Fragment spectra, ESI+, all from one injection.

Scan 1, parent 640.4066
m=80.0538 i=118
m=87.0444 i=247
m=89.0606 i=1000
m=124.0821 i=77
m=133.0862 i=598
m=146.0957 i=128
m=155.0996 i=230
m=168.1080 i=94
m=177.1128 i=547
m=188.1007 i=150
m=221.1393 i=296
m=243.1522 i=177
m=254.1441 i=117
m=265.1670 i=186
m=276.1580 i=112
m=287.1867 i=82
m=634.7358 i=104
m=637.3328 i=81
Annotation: Low-mass fragments fit 146.0957 C10H12N+, 87.0444 C4H7O2+. No formula scored well. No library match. RT 237 s.

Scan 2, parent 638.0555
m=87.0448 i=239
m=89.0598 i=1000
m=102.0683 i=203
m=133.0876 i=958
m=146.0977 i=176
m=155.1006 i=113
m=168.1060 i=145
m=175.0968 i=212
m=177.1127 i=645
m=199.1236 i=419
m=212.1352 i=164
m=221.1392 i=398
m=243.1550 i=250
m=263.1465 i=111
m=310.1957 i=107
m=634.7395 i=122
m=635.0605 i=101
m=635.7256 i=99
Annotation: Low-mass fragments fit 89.0598 C4H9O2+, 87.0448 C4H7O2+. No formula scored well. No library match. RT 238 s.

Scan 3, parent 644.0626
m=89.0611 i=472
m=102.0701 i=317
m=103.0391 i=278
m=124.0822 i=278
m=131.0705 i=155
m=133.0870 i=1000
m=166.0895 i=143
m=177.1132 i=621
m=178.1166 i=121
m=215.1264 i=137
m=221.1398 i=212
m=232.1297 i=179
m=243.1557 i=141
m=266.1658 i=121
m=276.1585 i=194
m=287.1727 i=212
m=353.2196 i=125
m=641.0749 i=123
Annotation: Low-mass fragments fit 131.0705 C6H11O3+, 103.0391 C4H7O3+. No formula scored well. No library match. RT 238 s.

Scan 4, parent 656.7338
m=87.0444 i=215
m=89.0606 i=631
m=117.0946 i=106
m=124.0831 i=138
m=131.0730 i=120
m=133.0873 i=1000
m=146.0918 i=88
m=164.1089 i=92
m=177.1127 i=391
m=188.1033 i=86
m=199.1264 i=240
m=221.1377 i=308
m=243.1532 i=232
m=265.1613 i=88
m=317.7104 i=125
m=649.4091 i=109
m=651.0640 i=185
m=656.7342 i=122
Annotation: Low-mass fragments fit 146.0918 C5H12N3O2+, 87.0444 C4H7O2+. No formula scored well. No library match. RT 238 s.

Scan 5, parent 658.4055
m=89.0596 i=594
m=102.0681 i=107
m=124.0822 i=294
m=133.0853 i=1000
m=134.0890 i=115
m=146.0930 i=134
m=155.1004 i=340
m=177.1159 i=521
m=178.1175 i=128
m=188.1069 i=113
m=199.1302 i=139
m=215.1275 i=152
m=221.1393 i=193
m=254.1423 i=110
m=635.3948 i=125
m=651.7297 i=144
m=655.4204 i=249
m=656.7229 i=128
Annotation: Best ion formula, uncertain: C30H60NO14+. This scan alone may not settle the call. RT 239 s.

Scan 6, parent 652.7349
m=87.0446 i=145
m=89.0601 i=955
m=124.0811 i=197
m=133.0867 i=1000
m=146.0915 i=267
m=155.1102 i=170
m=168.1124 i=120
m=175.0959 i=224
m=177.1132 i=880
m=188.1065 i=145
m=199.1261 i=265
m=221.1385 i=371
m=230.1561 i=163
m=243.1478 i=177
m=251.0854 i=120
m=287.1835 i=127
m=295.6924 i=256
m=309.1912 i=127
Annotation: Low-mass fragments fit 168.1124 C8H14N3O+, 146.0915 C5H12N3O2+, 89.0601 C4H9O2+, 87.0446 C4H7O2+. No formula scored well. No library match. RT 239 s.

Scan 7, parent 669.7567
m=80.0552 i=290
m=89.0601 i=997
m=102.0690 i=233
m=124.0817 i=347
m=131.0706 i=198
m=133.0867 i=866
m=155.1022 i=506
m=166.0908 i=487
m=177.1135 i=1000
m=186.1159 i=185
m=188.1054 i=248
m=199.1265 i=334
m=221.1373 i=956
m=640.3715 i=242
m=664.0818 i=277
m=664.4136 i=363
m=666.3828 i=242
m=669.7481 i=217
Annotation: Low-mass fragments fit 131.0706 C6H11O3+, 89.0601 C4H9O2+. No formula scored well. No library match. RT 239 s.

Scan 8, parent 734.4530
m=89.0612 i=69
m=133.0855 i=117
m=177.1123 i=49
m=197.1219 i=27
m=198.1335 i=19
m=215.1283 i=617 C11H19O4+
m=216.1339 i=55
m=221.1416 i=21
m=241.1441 i=28 C13H21O4+
m=259.1571 i=139 C16H21NO2+•
m=303.1805 i=87 C15H27O6+
m=347.2038 i=50 C17H31O7+
m=348.2033 i=28
m=392.2419 i=18
m=699.4149 i=55 C33H63O15+
m=717.4278 i=50 C33H65O16+
m=731.3237 i=25
m=734.4545 i=1000 precursor
Annotation: Best ion formula, uncertain: C33H68NO16+. RT 239 s.

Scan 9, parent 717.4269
m=80.0554 i=58
m=89.0596 i=182 C4H9O2+
m=131.0720 i=55
m=133.0863 i=354
m=197.1169 i=82 C11H17O3+
m=215.1279 i=1000 C11H19O4+
m=259.1543 i=137 C13H23O5+
m=298.1140 i=60
m=303.1798 i=240 C15H27O6+
m=319.1248 i=113 C10H23O11+
m=347.2078 i=111 C17H31O7+
m=567.3273 i=68
m=567.3626 i=53
m=679.0342 i=58
m=686.2387 i=60
m=699.4292 i=164
m=714.3831 i=72
m=717.4225 i=180 precursor
Annotation: Ion C33H65O16+, likely [M+H]+ of C33H64O16; structure open. This scan alone may not settle the call. RT 239 s.
Possible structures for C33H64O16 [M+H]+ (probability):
O=C(O)CCCCCCCC(=O)OCCOCCOCCOCCOCCOCCOCCOCCOCCOCCOCCOCCO (in silico) 0.07
O=C(CCCCCCCC(=O)OCCOCCOCCOCCOCCOCCO)OCCOCCOCCOCCOCCOCCO (in silico) 0.03
not listed 0.90

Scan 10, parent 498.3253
m=87.0452 i=118
m=89.0593 i=746 C4H9O2+
m=113.0588 i=120 C6H9O2+
m=124.0808 i=162
m=133.0858 i=727
m=155.0996 i=335
m=166.0979 i=144 C10H14O2+•
m=177.1131 i=545
m=188.1071 i=199 C12H14NO+
m=199.1321 i=1000 C11H19O3+
m=200.1336 i=234
m=221.1399 i=188 C13H19NO2+•
m=243.1629 i=109
m=287.1837 i=109
m=331.2062 i=131
m=463.2903 i=265 C23H43O9+
m=464.2840 i=162 C22H42NO9+
m=498.3309 i=396 precursor
Annotation: Best ion formula, uncertain: C23H48NO10+. This scan alone may not settle the call. RT 239 s.

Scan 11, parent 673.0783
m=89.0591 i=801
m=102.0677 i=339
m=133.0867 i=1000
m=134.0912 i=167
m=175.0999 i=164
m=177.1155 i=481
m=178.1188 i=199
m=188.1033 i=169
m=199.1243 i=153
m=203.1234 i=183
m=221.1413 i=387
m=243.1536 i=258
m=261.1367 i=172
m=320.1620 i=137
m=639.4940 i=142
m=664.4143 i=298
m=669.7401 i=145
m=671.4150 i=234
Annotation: Low-mass fragments fit 89.0591 C4H9O2+. No formula scored well. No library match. RT 240 s.

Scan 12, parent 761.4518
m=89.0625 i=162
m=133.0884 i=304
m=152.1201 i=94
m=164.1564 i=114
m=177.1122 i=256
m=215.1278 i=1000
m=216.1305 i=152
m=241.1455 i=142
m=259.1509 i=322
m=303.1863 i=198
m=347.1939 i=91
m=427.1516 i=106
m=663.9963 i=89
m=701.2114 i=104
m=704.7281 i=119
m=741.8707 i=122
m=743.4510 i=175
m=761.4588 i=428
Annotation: The ion is C35H69O17+. This scan alone may not settle the call. RT 240 s.

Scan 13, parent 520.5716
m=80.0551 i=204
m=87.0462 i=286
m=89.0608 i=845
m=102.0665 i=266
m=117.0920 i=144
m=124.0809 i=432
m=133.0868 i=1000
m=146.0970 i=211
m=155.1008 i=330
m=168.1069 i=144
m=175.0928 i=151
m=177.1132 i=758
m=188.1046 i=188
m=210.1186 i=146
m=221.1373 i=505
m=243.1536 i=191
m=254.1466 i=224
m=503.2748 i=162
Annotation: Low-mass fragments fit 146.0970 C10H12N+. No formula scored well. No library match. RT 241 s.

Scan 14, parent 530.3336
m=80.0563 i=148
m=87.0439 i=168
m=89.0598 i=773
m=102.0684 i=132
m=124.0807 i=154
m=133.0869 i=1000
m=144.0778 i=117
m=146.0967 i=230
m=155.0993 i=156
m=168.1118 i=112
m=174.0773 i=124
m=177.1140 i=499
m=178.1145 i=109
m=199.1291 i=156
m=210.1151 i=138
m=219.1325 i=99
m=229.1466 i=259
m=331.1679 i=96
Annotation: Best ion formula, uncertain: C27H48NO9+. RT 241 s.

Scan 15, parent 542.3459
m=80.0555 i=125
m=87.0447 i=243 C4H7O2+
m=89.0606 i=936
m=90.0635 i=102
m=124.0815 i=231
m=133.0862 i=938
m=146.0950 i=134
m=151.0636 i=109
m=155.1006 i=132
m=166.0912 i=191
m=177.1159 i=447
m=188.1029 i=141
m=199.1345 i=1000 C14H17N+•
m=221.1415 i=235 C13H19NO2+•
m=222.1415 i=87
m=243.1545 i=122
m=265.1660 i=129
m=507.3211 i=87
Annotation: Best ion formula, uncertain: C30H49NNaO6+. Another ion of the same compound would help confirm this. RT 242 s.

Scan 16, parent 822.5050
m=89.0631 i=73
m=133.0871 i=144
m=146.1793 i=28
m=177.1125 i=44
m=197.1260 i=35
m=215.1281 i=425 C11H19O4+
m=216.1330 i=80
m=228.8679 i=25
m=241.1436 i=33 C13H21O4+
m=259.1561 i=159 C16H21NO2+•
m=265.1626 i=28 C12H25O6+
m=303.1846 i=70
m=347.2024 i=35
m=391.2116 i=26 C22H31O6+
m=452.4643 i=30
m=721.0184 i=25
m=805.4741 i=56 C37H73O18+
m=822.5076 i=1000 precursor
Annotation: The ion is C37H76NO18+. This scan alone may not settle the call. RT 243 s.

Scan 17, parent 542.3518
m=80.0546 i=112
m=87.0446 i=48 C4H7O2+
m=89.0610 i=246
m=102.0682 i=121
m=124.0808 i=58
m=133.0867 i=271
m=146.0902 i=94
m=155.0998 i=66
m=168.1086 i=65
m=177.1138 i=239
m=188.1036 i=76
m=190.1210 i=73 C12H16NO+
m=199.1332 i=1000 C11H19O3+
m=200.1351 i=134
m=221.1332 i=48 C17H17+
m=266.1706 i=53
m=507.3178 i=147 C25H47O10+
m=542.3543 i=286 precursor
Annotation: Best ion formula, uncertain: C25H52NO11+. This scan alone may not settle the call. RT 244 s.

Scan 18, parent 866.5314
m=87.0430 i=91 C4H7O2+
m=89.0597 i=87 C4H9O2+
m=133.0882 i=213
m=175.0965 i=93 C8H15O4+
m=177.1157 i=87
m=199.1291 i=65
m=215.1289 i=1000 C14H17NO+•
m=216.1354 i=112
m=255.1252 i=61
m=259.1545 i=189 C13H23O5+
m=340.1429 i=86
m=611.3894 i=75
m=725.7789 i=82
m=833.4980 i=63
m=847.5803 i=66
m=849.4949 i=192
m=850.5305 i=68
m=866.5286 i=701 precursor
Annotation: The ion is C39H80NO19+. This scan alone may not settle the call. RT 244 s.

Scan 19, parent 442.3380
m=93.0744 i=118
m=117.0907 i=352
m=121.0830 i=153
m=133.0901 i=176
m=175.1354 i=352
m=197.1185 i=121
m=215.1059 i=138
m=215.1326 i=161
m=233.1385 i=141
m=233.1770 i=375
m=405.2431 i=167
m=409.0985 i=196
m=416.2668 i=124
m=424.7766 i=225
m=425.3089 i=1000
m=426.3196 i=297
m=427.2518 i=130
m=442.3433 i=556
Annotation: Neutral losses: NH3 to 425.3089. No formula scored well. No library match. RT 244 s.

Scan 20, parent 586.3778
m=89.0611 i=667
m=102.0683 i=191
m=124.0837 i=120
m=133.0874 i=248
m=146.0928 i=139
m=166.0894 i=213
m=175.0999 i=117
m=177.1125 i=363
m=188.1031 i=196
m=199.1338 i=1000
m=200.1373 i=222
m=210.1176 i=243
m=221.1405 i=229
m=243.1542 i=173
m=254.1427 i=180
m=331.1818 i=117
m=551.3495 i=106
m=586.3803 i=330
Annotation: Best ion formula, uncertain: C27H56NO12+. This scan alone may not settle the call. RT 245 s.

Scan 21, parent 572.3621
m=87.0445 i=264 C4H7O2+
m=89.0595 i=1000 C4H9O2+
m=102.0686 i=135
m=115.0728 i=165
m=123.9073 i=138
m=124.0841 i=140
m=133.0867 i=898
m=146.0938 i=190
m=166.0913 i=169
m=177.1088 i=445
m=199.1282 i=187
m=210.1152 i=135
m=229.1463 i=429 C15H19NO+•
m=254.1442 i=129
m=265.1671 i=217 C15H23NO3+•
m=329.2214 i=131
m=391.9700 i=126
m=555.3157 i=135
Annotation: Best ion formula, uncertain: C26H54NO12+. This scan alone may not settle the call. RT 246 s.

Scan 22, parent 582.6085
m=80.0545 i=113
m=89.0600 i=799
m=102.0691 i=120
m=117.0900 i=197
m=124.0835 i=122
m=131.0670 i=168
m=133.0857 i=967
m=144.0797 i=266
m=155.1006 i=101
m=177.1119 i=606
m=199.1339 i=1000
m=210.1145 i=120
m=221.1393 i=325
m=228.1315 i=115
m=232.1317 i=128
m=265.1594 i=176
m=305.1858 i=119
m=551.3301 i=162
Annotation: Low-mass fragments fit 144.0797 C10H10N+, 89.0600 C4H9O2+. No formula scored well. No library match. RT 246 s.

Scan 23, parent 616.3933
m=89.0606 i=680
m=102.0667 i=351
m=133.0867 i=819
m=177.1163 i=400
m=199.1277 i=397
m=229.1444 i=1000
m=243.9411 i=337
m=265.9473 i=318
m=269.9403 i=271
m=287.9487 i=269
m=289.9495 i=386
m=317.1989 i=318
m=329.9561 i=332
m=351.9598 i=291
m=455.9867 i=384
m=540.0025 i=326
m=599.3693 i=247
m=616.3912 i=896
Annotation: Best ion formula, uncertain: C28H58NO13+. This scan alone may not settle the call. Some main peaks are unassigned, so the spectrum may be mixed. RT 246 s.

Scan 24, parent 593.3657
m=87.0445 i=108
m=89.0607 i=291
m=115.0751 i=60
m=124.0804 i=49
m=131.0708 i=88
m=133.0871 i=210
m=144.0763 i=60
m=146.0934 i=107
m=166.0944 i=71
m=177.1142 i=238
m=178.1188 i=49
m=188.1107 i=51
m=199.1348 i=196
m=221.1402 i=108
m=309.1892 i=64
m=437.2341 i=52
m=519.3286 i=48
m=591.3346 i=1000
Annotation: Low-mass fragments fit 131.0708 C6H11O3+, 87.0445 C4H7O2+. No formula scored well. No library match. RT 247 s.

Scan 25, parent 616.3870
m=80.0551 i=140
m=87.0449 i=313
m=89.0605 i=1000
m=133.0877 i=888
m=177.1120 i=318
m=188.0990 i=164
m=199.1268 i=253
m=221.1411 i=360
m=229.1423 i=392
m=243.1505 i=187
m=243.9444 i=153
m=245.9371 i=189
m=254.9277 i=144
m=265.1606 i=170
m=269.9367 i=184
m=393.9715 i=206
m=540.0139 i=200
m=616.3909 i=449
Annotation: Best ion formula, uncertain: C28H58NO13+. This scan alone may not settle the call. RT 247 s.

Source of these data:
Species: Homo sapiens
MS platform: maXis
Study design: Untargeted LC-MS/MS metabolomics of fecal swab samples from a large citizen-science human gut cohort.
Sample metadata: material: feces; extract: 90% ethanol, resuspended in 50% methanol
Study: AmericanGut3K dataset
